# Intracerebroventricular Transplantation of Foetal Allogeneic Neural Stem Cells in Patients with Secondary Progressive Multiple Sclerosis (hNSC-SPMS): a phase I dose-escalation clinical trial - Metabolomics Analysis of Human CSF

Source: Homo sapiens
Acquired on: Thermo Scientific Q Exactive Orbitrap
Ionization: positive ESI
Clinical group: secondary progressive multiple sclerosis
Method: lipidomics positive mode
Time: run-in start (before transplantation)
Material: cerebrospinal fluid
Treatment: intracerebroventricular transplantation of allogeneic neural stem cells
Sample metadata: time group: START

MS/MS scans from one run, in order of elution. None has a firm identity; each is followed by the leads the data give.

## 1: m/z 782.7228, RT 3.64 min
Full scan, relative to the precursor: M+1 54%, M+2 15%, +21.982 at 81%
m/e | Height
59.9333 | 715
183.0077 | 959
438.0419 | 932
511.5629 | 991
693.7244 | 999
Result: Ion formula probably C48H96NO6+.

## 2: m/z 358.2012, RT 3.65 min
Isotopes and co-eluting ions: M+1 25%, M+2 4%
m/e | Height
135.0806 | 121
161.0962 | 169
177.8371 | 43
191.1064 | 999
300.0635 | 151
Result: Likely Bisphenol A diglycidyl ether, CC(C)(c1ccc(OCC2CO2)cc1)c1ccc(OCC2CO2)cc1 (C21H24O4, [M+NH4]+). Likely class: Benzene and substituted derivatives.
Candidates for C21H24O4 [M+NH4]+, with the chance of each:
- Bisphenol A diglycidyl ether, CC(C)(c1ccc(OCC2CO2)cc1)c1ccc(OCC2CO2)cc1, p=0.87
- not listed, p=0.13
Fragment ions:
- 191.1064 C12H15O2+ from *C(C)(C)c1ccc(OCC2CO2)cc1
- 161.0962 C11H13O+ (loss of C10H15NO3)
- 135.0806 C9H11O+

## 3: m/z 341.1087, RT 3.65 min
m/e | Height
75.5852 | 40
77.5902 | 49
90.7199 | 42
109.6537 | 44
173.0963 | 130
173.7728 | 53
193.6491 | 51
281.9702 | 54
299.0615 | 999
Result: Likely siloxane background ion. A better scan would help confirm this.

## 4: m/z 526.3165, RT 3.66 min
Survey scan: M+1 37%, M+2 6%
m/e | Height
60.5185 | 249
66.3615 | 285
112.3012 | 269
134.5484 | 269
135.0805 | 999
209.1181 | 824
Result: C31H44NO6+; most likely C31H40O6 as [M+NH4]+. No structure assigned. Likely class: Benzene and substituted derivatives. A better scan would help confirm this.
Candidates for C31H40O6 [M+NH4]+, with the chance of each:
- CC(C)OCC(O)COc1ccc(C(C)(C)c2ccc(OCC(O)COCc3ccccc3)cc2)cc1 (in silico), p=0.17
- not listed, p=0.83
Fragment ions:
- 209.1181 C12H17O3+
- 135.0805 C9H11O+

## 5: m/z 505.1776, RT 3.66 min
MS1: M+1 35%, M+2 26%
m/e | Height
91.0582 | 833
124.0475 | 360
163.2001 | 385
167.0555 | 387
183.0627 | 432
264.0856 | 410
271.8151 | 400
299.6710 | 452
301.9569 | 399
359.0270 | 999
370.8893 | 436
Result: Likely siloxane background ion. A better scan would help confirm this.

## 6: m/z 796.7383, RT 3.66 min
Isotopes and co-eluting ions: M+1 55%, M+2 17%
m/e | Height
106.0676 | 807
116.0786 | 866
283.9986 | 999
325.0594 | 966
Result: Ion formula probably C49H98NO6+. Much of the strong signal is not assigned to this ion.

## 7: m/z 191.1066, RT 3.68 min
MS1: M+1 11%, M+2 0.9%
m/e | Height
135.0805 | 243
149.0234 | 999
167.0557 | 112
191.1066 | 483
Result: Composition C12H15O2+; not identified further. This ion alone may not settle the call. Much of the strong signal is not assigned to this ion.

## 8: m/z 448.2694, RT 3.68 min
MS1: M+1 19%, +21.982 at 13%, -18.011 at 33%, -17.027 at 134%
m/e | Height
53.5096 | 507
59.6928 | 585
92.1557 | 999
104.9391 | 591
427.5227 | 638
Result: Ion formula probably C25H38NO6+. A better scan would help confirm this. Much of the strong signal is not assigned to this ion.
